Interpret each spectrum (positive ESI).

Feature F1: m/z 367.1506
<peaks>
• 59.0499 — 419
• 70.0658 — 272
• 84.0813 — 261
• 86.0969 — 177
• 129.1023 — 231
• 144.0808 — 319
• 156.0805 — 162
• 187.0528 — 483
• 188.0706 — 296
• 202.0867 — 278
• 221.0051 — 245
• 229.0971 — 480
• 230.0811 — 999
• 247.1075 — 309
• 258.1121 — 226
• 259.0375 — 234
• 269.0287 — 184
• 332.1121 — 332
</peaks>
C17H23N2O7+; most likely C17H22N2O7 as [M+H]+. No structure assigned. Estimated probability 0.75. Retention time: 57 s.
Candidates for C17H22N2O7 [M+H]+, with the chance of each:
- Tryptophan 2-C-mannoside, NC(Cc1c(C2OC(CO)C(O)C(O)C2O)[nH]c2ccccc12)C(=O)O 16%
- 1-beta-D-Glucopyranosyl-L-tryptophan, NC(Cc1cn(C2OC(CO)C(O)C(O)C2O)c2ccccc12)C(=O)O 8%
- not listed 76%
Fragment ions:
- m/z 59.0499 C3H7O+
- m/z 70.0658 C4H8N+
- m/z 84.0813 C5H10N+
- m/z 86.0969 C5H12N+
- m/z 129.1023 C6H13N2O+
- m/z 144.0808 C10H10N+
- m/z 156.0805 C11H10N+
- m/z 188.0706 C11H10NO2+
- m/z 202.0867 C12H12NO2+
- m/z 229.0971 C13H13N2O2+
- m/z 230.0811 C13H12NO3+
- m/z 247.1075 C13H15N2O3+

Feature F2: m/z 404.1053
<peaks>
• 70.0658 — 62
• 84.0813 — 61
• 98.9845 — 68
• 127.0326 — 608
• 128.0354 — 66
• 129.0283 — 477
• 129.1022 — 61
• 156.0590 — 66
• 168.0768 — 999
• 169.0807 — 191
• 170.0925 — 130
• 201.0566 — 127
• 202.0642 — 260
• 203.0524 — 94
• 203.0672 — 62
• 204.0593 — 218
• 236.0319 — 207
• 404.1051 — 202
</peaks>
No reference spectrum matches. Formula: undetermined. Small ions: 170.0925 C7H12N3O2+, 168.0768 C7H10N3O2+, 129.1022 C6H13N2O+, 84.0813 C5H10N+, 70.0658 C4H8N+. Retention time: 57 s.

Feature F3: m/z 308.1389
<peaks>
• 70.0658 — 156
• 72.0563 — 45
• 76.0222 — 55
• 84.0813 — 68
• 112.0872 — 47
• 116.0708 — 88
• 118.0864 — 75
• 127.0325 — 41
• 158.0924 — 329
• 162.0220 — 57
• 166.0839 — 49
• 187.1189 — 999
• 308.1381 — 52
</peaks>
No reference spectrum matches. Formula: undetermined. Small ions: 158.0924 C6H12N3O2+, 118.0864 C5H12NO2+, 116.0708 C5H10NO2+, 84.0813 C5H10N+, 70.0658 C4H8N+. Retention time: 58 s.

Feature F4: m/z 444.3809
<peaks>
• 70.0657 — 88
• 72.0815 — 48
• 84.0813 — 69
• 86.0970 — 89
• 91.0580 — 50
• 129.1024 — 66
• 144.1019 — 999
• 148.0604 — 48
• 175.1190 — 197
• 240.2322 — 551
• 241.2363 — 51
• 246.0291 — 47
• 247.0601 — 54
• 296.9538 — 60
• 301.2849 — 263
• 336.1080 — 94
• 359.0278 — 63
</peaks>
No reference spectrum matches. Formula: undetermined. Small ions: 144.1019 C7H14NO2+, 129.1024 C6H13N2O+, 86.0970 C5H12N+, 84.0813 C5H10N+, 70.0657 C4H8N+. Retention time: 54 s.

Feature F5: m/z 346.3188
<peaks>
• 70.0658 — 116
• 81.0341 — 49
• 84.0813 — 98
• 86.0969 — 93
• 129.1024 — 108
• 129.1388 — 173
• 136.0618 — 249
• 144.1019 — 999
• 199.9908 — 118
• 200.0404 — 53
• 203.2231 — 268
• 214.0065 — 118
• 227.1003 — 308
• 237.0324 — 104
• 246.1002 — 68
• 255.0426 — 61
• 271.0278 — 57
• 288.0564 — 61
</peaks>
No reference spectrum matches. Formula: undetermined. Small ions: 144.1019 C7H14NO2+, 136.0618 C5H6N5+, 129.1388 C7H17N2+, 129.1024 C6H13N2O+, 86.0969 C5H12N+, 84.0813 C5H10N+, 70.0658 C4H8N+. Retention time: 54 s.

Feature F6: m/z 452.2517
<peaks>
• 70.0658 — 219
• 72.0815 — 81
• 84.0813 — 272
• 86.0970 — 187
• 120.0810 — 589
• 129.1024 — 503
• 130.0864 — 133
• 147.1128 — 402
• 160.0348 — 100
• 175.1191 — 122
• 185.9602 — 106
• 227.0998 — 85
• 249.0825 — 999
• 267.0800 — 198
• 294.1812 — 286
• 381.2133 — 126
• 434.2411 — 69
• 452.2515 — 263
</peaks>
C21H34N5O6+; most likely C21H33N5O6 as [M+H]+. No structure assigned. A better scan would help confirm this. Estimated probability 0.72. Retention time: 54 s.
Fragment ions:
- m/z 70.0658 C4H8N+
- m/z 72.0815 C4H10N+
- m/z 84.0813 C5H10N+
- m/z 86.0970 C5H12N+
- m/z 120.0810 C8H10N+
- m/z 129.1024 C6H13N2O+
- m/z 130.0864 C6H12NO2+
- m/z 147.1128 C6H15N2O2+
- m/z 175.1191 C6H15N4O2+
- m/z 227.0998 C5H15N4O6+
- m/z 294.1812 C15H24N3O3+
- m/z 381.2133 C18H29N4O5+ (C3H5NO lost)
- m/z 434.2411 C21H32N5O5+ (H2O lost)
- m/z 452.2515 precursor

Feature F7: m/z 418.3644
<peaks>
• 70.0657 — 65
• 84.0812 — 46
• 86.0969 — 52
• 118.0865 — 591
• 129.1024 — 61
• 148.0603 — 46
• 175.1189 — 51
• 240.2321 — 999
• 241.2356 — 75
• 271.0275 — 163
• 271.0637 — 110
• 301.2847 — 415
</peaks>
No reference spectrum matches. Formula: undetermined. Small ions: 129.1024 C6H13N2O+, 118.0865 C5H12NO2+, 86.0969 C5H12N+, 70.0657 C4H8N+. Retention time: 57 s.

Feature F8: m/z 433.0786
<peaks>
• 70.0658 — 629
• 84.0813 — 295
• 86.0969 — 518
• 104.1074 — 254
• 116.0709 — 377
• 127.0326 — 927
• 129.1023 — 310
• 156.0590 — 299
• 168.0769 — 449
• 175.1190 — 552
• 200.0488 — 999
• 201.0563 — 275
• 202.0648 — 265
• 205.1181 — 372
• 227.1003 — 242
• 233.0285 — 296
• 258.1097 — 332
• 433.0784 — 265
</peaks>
C14H21N6O4S3+; most likely C14H20N6O4S3 as [M+H]+. No structure assigned. A better scan would help confirm this. Estimated probability 0.82. Retention time: 55 s.
Candidates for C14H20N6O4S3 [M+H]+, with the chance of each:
- Cn1cnc(SSSc2ncn(C)c2CC(N)C(=O)O)c1CC(N)C(=O)O (in silico) 15%
- not listed 85%
Fragment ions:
- m/z 70.0658 C4H8N+
- m/z 84.0813 C5H10N+
- m/z 86.0969 C5H12N+
- m/z 104.1074 C5H14NO+
- m/z 116.0709 C5H10NO2+
- m/z 127.0326 C5H7N2S+
- m/z 129.1023 C6H13N2O+
- m/z 156.0590 C6H10N3S+
- m/z 168.0769 C7H10N3O2+
- m/z 175.1190 C6H15N4O2+
- m/z 200.0488 C7H10N3O2S+
- m/z 202.0648 C7H12N3O2S+
- m/z 205.1181 C8H17N2O4+
- m/z 258.1097 C11H20N3S2+
- m/z 433.0784 precursor

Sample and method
Sample origin: Vulcanidas insolatus
Acquired on: Q Exactive
Preparation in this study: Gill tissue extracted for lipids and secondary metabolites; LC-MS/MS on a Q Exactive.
This injection: material: gill tissue
Title: Bathymodiolus comp
